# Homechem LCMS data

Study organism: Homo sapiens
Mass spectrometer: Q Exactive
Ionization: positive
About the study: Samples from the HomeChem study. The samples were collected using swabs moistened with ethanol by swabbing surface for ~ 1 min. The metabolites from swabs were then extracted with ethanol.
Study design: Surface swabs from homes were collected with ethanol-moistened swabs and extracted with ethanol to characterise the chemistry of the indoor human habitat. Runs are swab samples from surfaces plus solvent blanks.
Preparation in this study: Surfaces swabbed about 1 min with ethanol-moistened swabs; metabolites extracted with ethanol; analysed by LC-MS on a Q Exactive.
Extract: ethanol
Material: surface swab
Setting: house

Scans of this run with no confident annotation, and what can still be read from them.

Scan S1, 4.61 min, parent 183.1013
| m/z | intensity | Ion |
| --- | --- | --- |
| 183.1011 | 61 | precursor |
| 165.0906 | 60 | C10H13O2+ loss of H2O |
| 165.0694 | 9 |  |
| 155.1051 | 23 |  |
| 155.0851 | 100 |  |
| 155.0701 | 17 | C8H11O3+ loss of C2H4 |
| 147.0800 | 21 | C10H11O+ loss of 2 H2O |
| 140.0467 | 18 | C7H8O3+• |
| 137.0958 | 46 | C9H13O+ loss of CH2O2 |
| 127.0750 | 13 | C7H11O2+ loss of C3H4O |
| 125.0595 | 58 | C7H9O2+ loss of C3H6O |
| 123.0801 | 61 | C8H11O+ loss of C2H4O2 |
| 123.0437 | 59 | C7H7O2+ loss of C3H8O |
| 119.0851 | 20 | C9H11+ loss of CH2O2 + H2O |
| 109.1009 | 22 | C8H13+ loss of C2H2O3 |
| 109.0646 | 9 | C7H9O+ loss of C3H6O2 |
| 99.0438 | 55 | C5H7O2+ loss of C5H8O |
| 97.0646 | 26 | C6H9O+ loss of C4H6O2 |
| 95.0853 | 42 | C7H11+ loss of C3H4O3 |
| 95.0490 | 61 | C6H7O+ loss of C4H8O2 |
| 93.0696 | 24 | C7H9+ loss of C3H6O3 |
| 81.0699 | 23 | C6H9+ loss of C4H6O3 |
ID: Likely formula C10H14O3 ([M+H]+, ion C10H15O3+). Estimated probability 0.82.

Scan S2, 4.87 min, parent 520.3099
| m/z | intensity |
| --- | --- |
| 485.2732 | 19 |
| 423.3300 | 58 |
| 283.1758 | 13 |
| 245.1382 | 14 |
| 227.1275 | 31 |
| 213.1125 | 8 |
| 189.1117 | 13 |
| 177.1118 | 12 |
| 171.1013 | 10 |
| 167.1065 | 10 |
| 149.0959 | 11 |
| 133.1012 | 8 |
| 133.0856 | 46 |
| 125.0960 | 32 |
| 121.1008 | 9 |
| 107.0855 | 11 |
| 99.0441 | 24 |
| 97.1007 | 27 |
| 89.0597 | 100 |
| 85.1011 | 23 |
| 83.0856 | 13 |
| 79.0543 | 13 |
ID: Precursor loses H2O + NH3 to 485.2732. By mass alone: 171.1013 C9H15O3+, 167.1065 C10H15O2+, 149.0959 C10H13O+, 133.1012 C10H13+, 133.0856 C6H13O3+, 125.0960 C8H13O+, 121.1008 C9H13+, 107.0855 C8H11+, 99.0441 C5H7O2+, 97.1007 C7H13+, 89.0597 C4H9O2+, 85.1011 C6H13+, 83.0856 C6H11+, 79.0543 C6H7+. Commonly read as 133.0856 (polyethylene glycol unit), 89.0597 (polyethylene glycol unit), though other structures fit. No confident formula. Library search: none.

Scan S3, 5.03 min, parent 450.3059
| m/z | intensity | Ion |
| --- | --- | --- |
| 415.2689 | 24 | C22H39O7+ loss of H2O + NH3 |
| 409.1340 | 12 |  |
| 347.1878 | 100 |  |
| 329.1769 | 66 |  |
| 327.1608 | 9 |  |
| 303.1597 | 30 |  |
| 273.1693 | 41 | C14H25O5+ loss of C8H19NO3 |
| 257.1183 | 10 |  |
| 227.1286 | 7 |  |
| 217.1430 | 82 | C11H21O4+ |
| 189.1117 | 23 | C9H17O4+ |
| 179.0002 | 8 |  |
| 153.0909 | 13 | C9H13O2+ |
| 135.0803 | 7 | C9H11O+ |
| 125.0958 | 49 | C8H13O+ |
| 107.0853 | 20 | C8H11+ |
| 97.1011 | 32 | C7H13+ |
| 95.0853 | 7 | C7H11+ |
| 89.0596 | 10 | C4H9O2+ |
| 83.0855 | 13 | C6H11+ |
| 81.0700 | 9 | C6H9+ |
| 79.0541 | 7 | C6H7+ |
ID: The ion is C22H44NO8+. This scan alone may not settle the call. Estimated probability 0.95.

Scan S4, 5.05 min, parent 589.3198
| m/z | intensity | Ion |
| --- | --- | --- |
| 571.3099 | 15 | C29H47O11+ loss of H2O |
| 553.2963 | 21 |  |
| 535.2909 | 15 | C29H43O9+ loss of 3 H2O |
| 415.2329 | 14 | C21H35O8+ loss of C8H14O4 |
| 401.2156 | 42 | C20H33O8+ loss of C9H16O4 |
| 397.2232 | 19 |  |
| 383.2061 | 41 | C20H31O7+ |
| 245.1376 | 16 | C12H21O5+ |
| 227.1275 | 100 | C12H19O4+ |
| 213.1118 | 59 | C11H17O4+ |
| 189.1116 | 61 | C9H17O4+ |
| 175.0961 | 28 | C8H15O4+ |
| 171.1014 | 19 | C9H15O3+ |
| 157.0857 | 18 | C8H13O3+ |
| 153.0908 | 29 | C9H13O2+ |
| 139.0753 | 19 | C8H11O2+ |
| 125.0960 | 84 | C8H13O+ |
| 111.0802 | 30 | C7H11O+ |
| 107.0852 | 18 | C8H11+ |
| 97.1010 | 57 | C7H13+ |
| 83.0855 | 53 | C6H11+ |
| 81.0700 | 13 | C6H9+ |
ID: Tentative composition C29H49O12+.

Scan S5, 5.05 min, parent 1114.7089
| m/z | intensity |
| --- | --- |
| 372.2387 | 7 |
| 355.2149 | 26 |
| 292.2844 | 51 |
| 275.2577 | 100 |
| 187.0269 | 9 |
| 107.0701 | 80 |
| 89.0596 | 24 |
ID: By mass alone: 107.0701 C4H11O3+, 89.0596 C4H9O2+. Commonly read as 89.0596 (polyethylene glycol unit), though other structures fit. No confident formula. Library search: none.

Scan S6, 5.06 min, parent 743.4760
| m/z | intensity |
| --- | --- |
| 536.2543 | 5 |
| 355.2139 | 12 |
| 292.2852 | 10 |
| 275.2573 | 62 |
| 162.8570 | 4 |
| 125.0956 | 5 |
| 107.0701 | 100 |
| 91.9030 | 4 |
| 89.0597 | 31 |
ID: By mass alone: 107.0701 C4H11O3+, 89.0597 C4H9O2+. Commonly read as 89.0597 (polyethylene glycol unit), though other structures fit. No confident formula. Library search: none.

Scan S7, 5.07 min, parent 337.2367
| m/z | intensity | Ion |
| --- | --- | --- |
| 337.2354 | 55 | precursor |
| 320.2882 | 28 |  |
| 291.1948 | 59 | C18H27O3+ loss of C2H6O |
| 273.1841 | 24 | C18H25O2+ loss of C2H8O2 |
| 165.0903 | 16 | C10H13O2+ loss of C10H20O2 |
| 155.0463 | 29 |  |
| 152.0998 | 19 |  |
| 151.0963 | 34 | C6H15O4+ loss of C14H18 |
| 149.0957 | 15 | C10H13O+ loss of C10H20O3 |
| 133.1012 | 15 | C10H13+ |
| 133.0857 | 18 |  |
| 125.0958 | 18 | C8H13O+ |
| 111.0208 | 25 |  |
| 109.1011 | 21 | C8H13+ |
| 107.0854 | 21 | C8H11+ |
| 95.0853 | 34 | C7H11+ |
| 93.0696 | 19 | C7H9+ |
| 90.0629 | 35 |  |
| 89.0596 | 100 |  |
| 85.1010 | 16 | C6H13+ |
| 83.0854 | 16 | C6H11+ |
| 81.0700 | 29 | C6H9+ |
ID: Likely formula C20H32O4 ([M+H]+, ion C20H33O4+). Estimated probability 0.84.

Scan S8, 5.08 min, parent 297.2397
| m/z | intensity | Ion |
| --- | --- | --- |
| 297.2396 | 100 | precursor |
| 279.2310 | 22 |  |
| 279.1957 | 6 |  |
| 261.2206 | 9 |  |
| 243.2103 | 7 |  |
| 163.1110 | 6 |  |
| 149.0958 | 5 |  |
| 147.1166 | 11 |  |
| 135.1164 | 7 | C10H15+ loss of C6H19NaO3 |
| 133.1006 | 8 |  |
| 123.1165 | 5 | C9H15+ loss of C7H19NaO3 |
| 121.1009 | 10 | C9H13+ loss of C7H21NaO3 |
| 119.0855 | 7 |  |
| 111.0801 | 7 | C7H11O+ loss of C9H23NaO2 |
| 109.1011 | 17 | C8H13+ loss of C8H21NaO3 |
| 107.0854 | 8 | C8H11+ loss of C8H23NaO3 |
| 99.0803 | 17 | C6H11O+ loss of C10H23NaO2 |
| 97.1011 | 7 | C7H13+ |
| 95.0854 | 27 | C7H11+ |
| 93.0696 | 10 | C7H9+ |
| 83.0854 | 6 | C6H11+ |
| 81.0699 | 21 | C6H9+ |
ID: Likely formula C16H34O3 ([M+Na]+, ion C16H34NaO3+). This ion alone may not settle the call. Estimated probability 0.71.

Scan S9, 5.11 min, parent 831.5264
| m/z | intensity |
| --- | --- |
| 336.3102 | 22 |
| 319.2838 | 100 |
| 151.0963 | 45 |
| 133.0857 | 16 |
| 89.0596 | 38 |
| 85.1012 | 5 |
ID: By mass alone: 151.0963 C6H15O4+, 133.0857 C6H13O3+, 89.0596 C4H9O2+, 85.1012 C6H13+. Commonly read as 133.0857 (polyethylene glycol unit), 89.0596 (polyethylene glycol unit), though other structures fit. No confident formula. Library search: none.

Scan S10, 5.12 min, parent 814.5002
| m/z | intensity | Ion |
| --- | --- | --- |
| 336.3106 | 7 |  |
| 319.2838 | 100 | C18H39O4+ |
| 151.0963 | 62 | C6H15O4+ |
| 133.0858 | 22 | C6H13O3+ |
| 89.0596 | 64 | C4H9O2+ |
| 85.1011 | 8 | C6H13+ |
ID: Tentatively 2-[2-(2-dodecoxyethoxy)ethoxy]ethyl hydrogen sulfate, CCCCCCCCCCCCOCCOCCOCCOS(=O)(=O)O or a related isomer (C18H38O7S, [2M+NH4]+). Class: Organic sulfuric acids and derivatives. This ion alone may not settle the call. Estimated probability 0.57.

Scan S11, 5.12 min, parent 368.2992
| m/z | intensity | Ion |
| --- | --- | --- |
| 351.2735 | 16 | C18H39O6+ loss of NH3 |
| 350.2675 | 5 |  |
| 239.1486 | 42 | C10H23O6+ from *OCCOCCOCCOCCOCCO |
| 177.1118 | 7 | C8H17O4+ from *CCOCCOCCOCCO |
| 133.0857 | 55 | C6H13O3+ from *CCOCCOCCO |
| 89.0596 | 100 | C4H9O2+ from *CCOCCO |
ID: [M+NH4]+ of C18H38O6, probably 3,6,9,12,15-Pentaoxatricosan-1-ol, CCCCCCCCOCCOCCOCCOCCOCCO. Class: Organooxygen compounds. Estimated probability 0.71.
Possible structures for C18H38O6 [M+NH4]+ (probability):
- 3,6,9,12,15-Pentaoxatricosan-1-ol, CCCCCCCCOCCOCCOCCOCCOCCO: 71%
- something else: 29%

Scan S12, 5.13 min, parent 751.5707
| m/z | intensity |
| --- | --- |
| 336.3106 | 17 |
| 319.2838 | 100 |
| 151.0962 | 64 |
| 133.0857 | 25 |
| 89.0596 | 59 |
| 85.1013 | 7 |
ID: Tentative formulas, best first: C44H79O9+ (score 0.88, explains 73%). If right, neutral C44H78O9, [M+H]+. If C44H79O9+: fragments: 319.2838 C18H39O4+, 151.0962 C6H15O4+, 85.1013 C6H13+. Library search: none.

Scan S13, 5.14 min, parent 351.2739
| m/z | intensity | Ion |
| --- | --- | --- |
| 351.2721 | 6 | precursor |
| 333.2061 | 8 |  |
| 305.2090 | 4 |  |
| 305.1753 | 7 |  |
| 239.1485 | 8 | C10H23O6+ loss of C8H16 |
| 177.1118 | 7 | C8H17O4+ loss of C10H22O2 |
| 163.1118 | 5 | C11H15O+ loss of C7H24O5 |
| 149.0962 | 7 | C10H13O+ |
| 135.0797 | 4 | C9H11O+ |
| 133.1009 | 5 | C10H13+ |
| 133.0857 | 31 | C6H13O3+ |
| 125.0955 | 4 | C8H13O+ |
| 123.0797 | 7 | C8H11O+ |
| 121.1005 | 4 | C9H13+ |
| 119.0857 | 6 | C9H11+ |
| 107.0852 | 9 | C8H11+ |
| 99.0437 | 7 | C5H7O2+ |
| 95.0853 | 10 | C7H11+ |
| 93.0696 | 12 | C7H9+ |
| 89.0596 | 100 | C4H9O2+ |
| 81.0699 | 8 | C6H9+ |
| 79.0543 | 4 | C6H7+ |
ID: Tentative composition C18H39O6+. This ion alone may not settle the call. Estimated probability 0.88.

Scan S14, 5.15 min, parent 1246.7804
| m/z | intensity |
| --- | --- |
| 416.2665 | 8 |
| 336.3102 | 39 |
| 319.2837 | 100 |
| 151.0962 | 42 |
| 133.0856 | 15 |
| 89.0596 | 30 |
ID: By mass alone: 151.0962 C6H15O4+, 133.0856 C6H13O3+, 89.0596 C4H9O2+. Commonly read as 89.0596 (polyethylene glycol unit), though other structures fit. No confident formula. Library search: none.

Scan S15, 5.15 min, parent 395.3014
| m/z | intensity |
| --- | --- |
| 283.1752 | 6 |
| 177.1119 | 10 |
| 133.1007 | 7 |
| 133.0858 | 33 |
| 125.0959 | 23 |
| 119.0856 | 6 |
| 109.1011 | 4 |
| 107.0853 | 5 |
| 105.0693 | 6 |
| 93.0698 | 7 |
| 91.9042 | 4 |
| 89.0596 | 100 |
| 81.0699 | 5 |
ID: By mass alone: 133.1007 C10H13+, 133.0858 C6H13O3+, 125.0959 C8H13O+, 119.0856 C9H11+, 107.0853 C8H11+, 105.0693 C8H9+, 93.0698 C7H9+, 89.0596 C4H9O2+, 81.0699 C6H9+. Commonly read as 133.0858 (polyethylene glycol unit), 89.0596 (polyethylene glycol unit), though other structures fit. No confident formula. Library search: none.

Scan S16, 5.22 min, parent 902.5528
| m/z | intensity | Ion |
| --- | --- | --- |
| 541.8333 | 5 |  |
| 528.8708 | 6 |  |
| 443.2618 | 53 |  |
| 363.3096 | 100 | C20H43O5+ |
| 256.1721 | 5 | C14H26NOS+ |
| 249.0763 | 5 |  |
| 227.1268 | 11 | C12H19O4+ |
| 217.1430 | 7 | C11H21O4+ |
| 195.1380 | 6 | C12H19O2+ |
| 195.1228 | 24 | C8H19O5+ |
| 189.1119 | 11 | C9H17O4+ |
| 153.0905 | 11 | C9H13O2+ |
| 135.0804 | 11 | C9H11O+ |
| 133.0857 | 28 | C6H13O3+ |
| 125.0958 | 40 | C8H13O+ |
| 107.0855 | 11 | C8H11+ |
| 97.1008 | 25 | C7H13+ |
| 89.0596 | 49 | C4H9O2+ |
| 83.0856 | 9 | C6H11+ |
ID: Tentatively CCCCCCCCCCCCOCCOCCOCCOCCOS(=O)(=O)O or a related isomer (C20H42O8S, [2M+NH4]+). Class: Organic sulfuric acids and derivatives. This ion alone may not settle the call. Estimated probability 0.69.

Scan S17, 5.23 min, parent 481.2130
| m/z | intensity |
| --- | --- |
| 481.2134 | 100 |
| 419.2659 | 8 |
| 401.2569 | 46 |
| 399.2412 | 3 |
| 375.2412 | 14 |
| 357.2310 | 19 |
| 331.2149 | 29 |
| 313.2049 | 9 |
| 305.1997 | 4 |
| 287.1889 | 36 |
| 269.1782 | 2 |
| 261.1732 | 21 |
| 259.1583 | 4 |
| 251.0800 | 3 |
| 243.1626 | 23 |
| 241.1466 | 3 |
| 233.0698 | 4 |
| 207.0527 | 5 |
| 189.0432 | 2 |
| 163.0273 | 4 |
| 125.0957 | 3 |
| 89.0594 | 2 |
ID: Precursor loses SO3 to 401.2569. By mass alone: 125.0957 C8H13O+. No confident formula. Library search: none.

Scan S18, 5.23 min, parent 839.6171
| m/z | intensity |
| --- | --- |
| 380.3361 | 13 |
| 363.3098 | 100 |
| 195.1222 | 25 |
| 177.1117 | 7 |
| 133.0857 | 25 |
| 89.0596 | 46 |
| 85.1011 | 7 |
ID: By mass alone: 133.0857 C6H13O3+, 89.0596 C4H9O2+, 85.1011 C6H13+. Commonly read as 133.0857 (polyethylene glycol unit), 89.0596 (polyethylene glycol unit), though other structures fit. No confident formula. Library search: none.

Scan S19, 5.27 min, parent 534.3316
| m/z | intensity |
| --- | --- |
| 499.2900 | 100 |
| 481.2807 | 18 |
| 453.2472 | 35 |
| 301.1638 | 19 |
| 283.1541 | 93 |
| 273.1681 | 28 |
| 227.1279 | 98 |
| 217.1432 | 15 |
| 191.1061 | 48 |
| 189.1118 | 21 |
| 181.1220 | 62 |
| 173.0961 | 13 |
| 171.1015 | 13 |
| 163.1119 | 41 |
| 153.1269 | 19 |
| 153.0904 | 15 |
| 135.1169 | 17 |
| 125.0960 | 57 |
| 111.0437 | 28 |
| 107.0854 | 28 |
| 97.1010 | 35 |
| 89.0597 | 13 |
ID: By mass alone: 171.1015 C9H15O3+, 163.1119 C11H15O+, 153.1269 C10H17O+, 135.1169 C10H15+, 125.0960 C8H13O+, 111.0437 C6H7O2+, 107.0854 C8H11+, 97.1010 C7H13+, 89.0597 C4H9O2+. No confident formula. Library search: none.

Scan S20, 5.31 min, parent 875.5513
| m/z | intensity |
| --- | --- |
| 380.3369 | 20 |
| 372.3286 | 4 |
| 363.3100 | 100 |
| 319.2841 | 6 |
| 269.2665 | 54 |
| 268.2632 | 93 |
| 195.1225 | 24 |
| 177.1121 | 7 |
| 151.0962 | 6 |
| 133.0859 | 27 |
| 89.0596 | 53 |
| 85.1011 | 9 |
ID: By mass alone: 151.0962 C6H15O4+, 133.0859 C6H13O3+, 89.0596 C4H9O2+, 85.1011 C6H13+. Commonly read as 133.0859 (polyethylene glycol unit), 89.0596 (polyethylene glycol unit), though other structures fit. No confident formula. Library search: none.

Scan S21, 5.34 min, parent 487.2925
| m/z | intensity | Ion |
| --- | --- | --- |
| 407.3359 | 26 | C22H47O6+ loss of SO3 |
| 257.2468 | 4 | C16H33O2+ |
| 239.1485 | 17 | C10H23O6+ |
| 177.1122 | 9 | C8H17O4+ |
| 133.0857 | 46 | C6H13O3+ |
| 89.0596 | 100 | C4H9O2+ |
| 85.1011 | 19 | C6H13+ |
ID: Tentatively C12-alkyl-5-ethoxy-sulfate, CCCCCCCCCCCCOCCOCCOCCOCCOCCOS(=O)(=O)O or a related isomer (C22H46O9S, [M+H]+). Class: Organic sulfuric acids and derivatives. Estimated probability 0.62.
Possible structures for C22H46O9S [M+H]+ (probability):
- C12-alkyl-5-ethoxy-sulfate, CCCCCCCCCCCCOCCOCCOCCOCCOCCOS(=O)(=O)O: 62%
- something else: 38%

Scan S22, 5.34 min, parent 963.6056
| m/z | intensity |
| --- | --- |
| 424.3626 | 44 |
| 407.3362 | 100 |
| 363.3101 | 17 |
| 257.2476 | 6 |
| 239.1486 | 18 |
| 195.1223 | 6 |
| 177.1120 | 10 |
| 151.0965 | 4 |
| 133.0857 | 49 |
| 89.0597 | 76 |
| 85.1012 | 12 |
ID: By mass alone: 133.0857 C6H13O3+, 89.0597 C4H9O2+, 85.1012 C6H13+. Commonly read as 133.0857 (polyethylene glycol unit), 89.0597 (polyethylene glycol unit), though other structures fit. No confident formula. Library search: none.
